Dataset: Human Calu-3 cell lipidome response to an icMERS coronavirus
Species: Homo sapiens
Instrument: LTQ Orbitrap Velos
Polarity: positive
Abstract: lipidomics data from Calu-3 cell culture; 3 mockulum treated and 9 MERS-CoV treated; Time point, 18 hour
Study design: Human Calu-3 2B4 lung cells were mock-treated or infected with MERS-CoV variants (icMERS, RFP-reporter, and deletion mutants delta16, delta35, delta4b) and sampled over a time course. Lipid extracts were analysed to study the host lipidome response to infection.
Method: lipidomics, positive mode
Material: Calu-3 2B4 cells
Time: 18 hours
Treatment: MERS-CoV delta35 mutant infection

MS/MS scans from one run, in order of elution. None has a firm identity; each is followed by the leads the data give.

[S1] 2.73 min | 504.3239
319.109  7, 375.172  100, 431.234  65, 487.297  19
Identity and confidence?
Tentative composition C29H47NO4P+. (p = 0.59).
Chance of each structure for C29H43O4P [M+NH4]+: 0.47 CC(C)(C)c1cc2c(c(C(C)(C)C)c1)OP(=O)(O)Oc1c(cc(C(C)(C)C)cc1C(C)(C)C)C2; 0.53 other
Annotated peaks: 319.109: C17H20O4P+; 375.172: C21H28O4P+; 431.234: C25H36O4P+ loss of C4H11N; 487.297: C29H44O4P+ loss of NH3

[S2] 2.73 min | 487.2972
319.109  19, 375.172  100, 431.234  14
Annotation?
[M+H]+ of C29H43O4P; best candidate, uncertain: CC(C)(C)c1cc2c(c(C(C)(C)C)c1)OP(=O)(O)Oc1c(cc(C(C)(C)C)cc1C(C)(C)C)C2. Likely class: Organic phosphoric acids and derivatives. (p = 0.54).
Chance of each structure for C29H43O4P [M+H]+: 0.54 CC(C)(C)c1cc2c(c(C(C)(C)C)c1)OP(=O)(O)Oc1c(cc(C(C)(C)C)cc1C(C)(C)C)C2; 0.04 CC(C)(C)c1ccc2c(C(C)(C)C)c1Cc1c(C(C)(C)C)ccc(c1C(C)(C)C)OP(=O)(O)O2; 0.04 COP1(=O)Oc2c(cc(C(C)(C)C)cc2C(C)(C)C)-c2cc(C(C)(C)C)cc(C(C)(C)C)c2O1; 0.04 CC(C)(C)c1cc2c(c(C(C)(C)C)c1)Cc1c(cc(C(C)(C)C)cc1C(C)(C)C)OP(=O)(O)O2; 0.34 other
Annotated peaks: 319.109: C17H20O4P+; 375.172: C21H28O4P+; 431.234: C25H36O4P+ loss of C4H8

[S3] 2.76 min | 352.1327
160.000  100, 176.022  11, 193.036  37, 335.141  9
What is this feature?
Ion formula C16H22N3O4S+; adduct and structure open. A better scan would help confirm this. Some main peaks are unassigned, so the spectrum may be mixed.
